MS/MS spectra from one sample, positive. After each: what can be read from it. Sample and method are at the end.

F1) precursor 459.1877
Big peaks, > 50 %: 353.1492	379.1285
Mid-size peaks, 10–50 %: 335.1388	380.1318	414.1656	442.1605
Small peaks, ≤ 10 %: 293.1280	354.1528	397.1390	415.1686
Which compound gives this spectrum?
Ranked ion formulas (unconfirmed): C22H27N4O7+ (score 0.36, explains 90%). Losses from the precursor: NH3 to 442.1605, CH3NO to 414.1656. RT = 199 s

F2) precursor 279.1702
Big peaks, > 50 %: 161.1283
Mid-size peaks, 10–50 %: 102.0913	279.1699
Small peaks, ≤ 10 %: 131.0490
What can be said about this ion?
Likely formula C15H22N2O3 ([M+H]+, ion C15H23N2O3+). (p = 0.78). RT = 200 s.
Fragment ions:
  m/z 279.1699 precursor
  m/z 161.1283 C7H17N2O2+
  m/z 131.0490 C9H7O+
  m/z 102.0913 C5H12NO+
Structure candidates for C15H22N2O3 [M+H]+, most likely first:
  10% N-(5-acetamidopentyl)-N-hydroxy-2-phenylacetamide, CC(=O)NCCCCCN(O)C(=O)Cc1ccccc1
  90% other

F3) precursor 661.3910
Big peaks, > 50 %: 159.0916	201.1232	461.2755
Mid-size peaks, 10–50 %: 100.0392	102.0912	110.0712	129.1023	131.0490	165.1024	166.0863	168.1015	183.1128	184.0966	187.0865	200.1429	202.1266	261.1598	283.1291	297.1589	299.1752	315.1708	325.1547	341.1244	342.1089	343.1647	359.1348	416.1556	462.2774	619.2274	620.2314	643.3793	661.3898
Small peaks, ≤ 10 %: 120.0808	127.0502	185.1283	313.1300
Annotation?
Ranked ion formulas (unconfirmed): C33H53N6O8+ (score 0.30, explains 92%). Losses from the precursor: H2O to 643.3793. Small ions: 166.0863 C9H12NO2+, 165.1024 C9H13N2O+, 159.0916 C10H11N2+, 129.1023 C6H13N2O+, 127.0502 C5H7N2O2+, 120.0808 C8H10N+, 110.0712 C5H8N3+, 102.0912 C5H12NO+, 100.0392 C4H6NO2+. Commonly read as 159.0916 (tryptophan immonium), though other structures fit. RT = 201 s

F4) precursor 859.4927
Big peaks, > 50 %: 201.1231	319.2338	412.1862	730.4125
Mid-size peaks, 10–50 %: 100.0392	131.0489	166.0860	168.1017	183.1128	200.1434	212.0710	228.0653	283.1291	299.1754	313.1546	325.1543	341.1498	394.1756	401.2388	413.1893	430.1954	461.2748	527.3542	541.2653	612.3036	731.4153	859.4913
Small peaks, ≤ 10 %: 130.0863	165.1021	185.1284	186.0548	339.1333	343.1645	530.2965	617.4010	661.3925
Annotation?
Small ions: 168.1017 C9H14NO2+, 166.0860 C9H12NO2+, 165.1021 C9H13N2O+, 130.0863 C6H12NO2+, 100.0392 C4H6NO2+. RT = 202 s

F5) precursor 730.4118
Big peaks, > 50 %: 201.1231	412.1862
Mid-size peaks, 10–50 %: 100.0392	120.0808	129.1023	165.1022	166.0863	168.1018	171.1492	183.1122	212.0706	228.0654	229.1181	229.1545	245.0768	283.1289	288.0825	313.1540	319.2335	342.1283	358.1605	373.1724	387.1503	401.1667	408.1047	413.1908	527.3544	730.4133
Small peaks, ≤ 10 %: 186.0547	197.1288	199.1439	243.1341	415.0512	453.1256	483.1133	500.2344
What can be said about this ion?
Small ions: 171.1492 C9H19N2O+, 168.1018 C9H14NO2+, 166.0863 C9H12NO2+, 165.1022 C9H13N2O+, 129.1023 C6H13N2O+, 120.0808 C8H10N+, 100.0392 C4H6NO2+. RT = 203 s

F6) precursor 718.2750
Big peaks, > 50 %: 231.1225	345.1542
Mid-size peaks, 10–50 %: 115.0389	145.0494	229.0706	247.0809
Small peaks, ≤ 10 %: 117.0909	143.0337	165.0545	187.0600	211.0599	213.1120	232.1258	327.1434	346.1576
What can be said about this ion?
Small ions: 145.0494 C6H9O4+, 143.0337 C6H7O4+, 117.0909 C6H13O2+, 115.0389 C5H7O3+. RT = 204 s

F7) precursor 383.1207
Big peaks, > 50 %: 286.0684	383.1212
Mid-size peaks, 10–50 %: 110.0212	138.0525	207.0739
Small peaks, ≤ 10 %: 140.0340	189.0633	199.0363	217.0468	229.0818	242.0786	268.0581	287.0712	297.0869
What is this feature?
Ion formula probably C18H20N2NaO6+. Another ion of the same compound would help confirm this. (p = 0.74). RT = 209 s.
Fragment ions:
  m/z 383.1212 precursor
  m/z 297.0869 C16H13N2O4+ (C2H7NaO2 lost)
  m/z 286.0684 C13H13NNaO5+ (C5H7NO lost)
  m/z 268.0581 C13H11NNaO4+
  m/z 242.0786 C12H13NNaO3+
  m/z 229.0818 C9H13N2O5+
  m/z 217.0468 C10H10NaO4+
  m/z 207.0739 C8H12N2NaO3+
  m/z 199.0363 C10H8NaO3+
  m/z 189.0633 C8H10N2NaO2+
  m/z 140.0340 C6H6NO3+
  m/z 138.0525 C5H9NNaO2+
  m/z 110.0212 C3H5NNaO2+

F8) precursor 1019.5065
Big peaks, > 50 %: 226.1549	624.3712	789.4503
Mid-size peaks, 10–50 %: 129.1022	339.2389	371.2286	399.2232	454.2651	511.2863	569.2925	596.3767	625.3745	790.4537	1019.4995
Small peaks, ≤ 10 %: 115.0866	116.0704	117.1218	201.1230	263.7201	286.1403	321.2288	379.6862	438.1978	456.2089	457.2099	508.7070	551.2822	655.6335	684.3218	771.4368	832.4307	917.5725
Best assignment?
Small ions: 129.1022 C6H13N2O+, 116.0704 C5H10NO2+, 115.0866 C5H11N2O+. RT = 209 s

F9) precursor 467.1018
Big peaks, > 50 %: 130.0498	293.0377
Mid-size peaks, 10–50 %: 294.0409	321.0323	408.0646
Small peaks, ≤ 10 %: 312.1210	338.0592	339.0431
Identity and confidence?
Ranked ion formulas (unconfirmed): C22H19N4O6S+ (score 0.64, explains 91%). If right, neutral C22H18N4O6S, [M+H]+. If C22H19N4O6S+: peaks explained: 408.0646 C20H14N3O5S+, 339.0431 C17H11N2O4S+, 338.0592 C17H12N3O3S+, 321.0323 C17H9N2O3S+, 293.0377 C16H9N2O2S+, 130.0498 C5H8NO3+. RT = 211 s

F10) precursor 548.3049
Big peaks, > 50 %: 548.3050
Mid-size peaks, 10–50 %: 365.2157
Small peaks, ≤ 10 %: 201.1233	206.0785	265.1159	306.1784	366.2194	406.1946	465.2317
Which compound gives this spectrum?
Ion formula probably C25H43N5NaO7+. (p = 0.51). RT = 212 s.
Fragment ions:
  m/z 548.3050 precursor
  m/z 465.2317 C20H34N4NaO7+ (C5H9N lost)
  m/z 406.1946 C18H29N3NaO6+
  m/z 365.2157 C16H30N4NaO4+
  m/z 306.1784 C14H25N3NaO3+
  m/z 265.1159 C11H18N2NaO4+
  m/z 206.0785 C9H13NNaO3+

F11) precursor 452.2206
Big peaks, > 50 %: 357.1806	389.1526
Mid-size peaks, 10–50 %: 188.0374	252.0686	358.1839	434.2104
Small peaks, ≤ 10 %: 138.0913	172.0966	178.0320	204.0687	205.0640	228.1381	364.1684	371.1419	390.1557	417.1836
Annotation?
Ranked ion formulas (unconfirmed): C22H34N3O5S+ (score 0.76, explains 93%). If right, neutral C22H33N3O5S, [M+H]+. If C22H34N3O5S+: fragments: 434.2104 C22H32N3O4S+, 417.1836 C22H29N2O4S+, 389.1526 C20H25N2O4S+, 371.1419 C20H23N2O3S+, 364.1684 C18H26N3O3S+, 357.1806 C20H25N2O4+, 252.0686 C12H14NO3S+, 228.1381 C15H18NO+, 204.0687 C8H14NO3S+, 188.0374 C7H10NO3S+, 178.0320 C9H8NOS+, 172.0966 C8H14NO3+, 138.0913 C8H12NO+. Losses from the precursor: H2O to 434.2104. RT = 219 s

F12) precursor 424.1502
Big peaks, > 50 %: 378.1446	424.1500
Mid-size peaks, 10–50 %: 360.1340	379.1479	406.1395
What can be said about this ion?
Likely formula C22H21N3O6 ([M+H]+, ion C22H22N3O6+). (p = 0.71). RT = 220 s.
Fragment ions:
  m/z 424.1500 precursor
  m/z 406.1395 C22H20N3O5+ (H2O lost)
  m/z 378.1446 C21H20N3O4+ (CH2O2 lost)
  m/z 360.1340 C21H18N3O3+ (CH2O2 + H2O lost)

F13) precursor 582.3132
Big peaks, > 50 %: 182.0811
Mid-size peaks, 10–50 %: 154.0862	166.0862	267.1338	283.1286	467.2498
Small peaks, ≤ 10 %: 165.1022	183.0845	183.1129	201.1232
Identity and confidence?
Ion formula probably C27H44N5O9+. Another ion of the same compound would help confirm this. (p = 0.79). RT = 220 s.
Fragment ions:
  m/z 467.2498 C22H35N4O7+
  m/z 283.1286 C13H19N2O5+
  m/z 267.1338 C13H19N2O4+
  m/z 183.1129 C9H15N2O2+
  m/z 182.0811 C9H12NO3+
  m/z 166.0862 C9H12NO2+
  m/z 165.1022 C9H13N2O+
  m/z 154.0862 C8H12NO2+

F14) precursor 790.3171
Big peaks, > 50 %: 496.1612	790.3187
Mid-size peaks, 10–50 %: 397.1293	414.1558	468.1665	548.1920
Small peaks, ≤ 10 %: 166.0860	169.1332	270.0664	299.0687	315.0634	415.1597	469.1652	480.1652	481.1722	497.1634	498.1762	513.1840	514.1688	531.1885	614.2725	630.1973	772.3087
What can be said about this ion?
Small ions: 169.1332 C9H17N2O+, 166.0860 C9H12NO2+. RT = 221 s

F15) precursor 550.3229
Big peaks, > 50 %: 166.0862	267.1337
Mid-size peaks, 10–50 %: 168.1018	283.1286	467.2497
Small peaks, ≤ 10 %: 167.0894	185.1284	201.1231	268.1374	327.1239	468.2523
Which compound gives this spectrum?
Ion formula probably C27H44N5O7+. (p = 0.64). RT = 226 s.
Fragment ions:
  m/z 467.2497 C22H35N4O7+ (C5H9N lost)
  m/z 283.1286 C13H19N2O5+
  m/z 267.1337 C13H19N2O4+
  m/z 185.1284 C9H17N2O2+
  m/z 168.1018 C9H14NO2+
  m/z 166.0862 C9H12NO2+

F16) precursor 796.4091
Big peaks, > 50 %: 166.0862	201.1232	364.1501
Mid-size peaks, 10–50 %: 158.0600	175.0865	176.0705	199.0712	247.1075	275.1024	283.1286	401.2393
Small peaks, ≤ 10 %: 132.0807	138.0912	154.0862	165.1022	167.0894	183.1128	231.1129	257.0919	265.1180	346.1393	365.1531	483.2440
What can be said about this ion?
Small ions: 166.0862 C9H12NO2+, 165.1022 C9H13N2O+, 138.0912 C8H12NO+. RT = 227 s

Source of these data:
Organism or sample type: Streptomyces sp.
Instrument: Q Exactive
Material: culture extract
Time: 14 days
Medium: ISP-2 agar
Method: C18 reversed phase, positive mode DDA, Q Exactive
Extract: methanol
Study: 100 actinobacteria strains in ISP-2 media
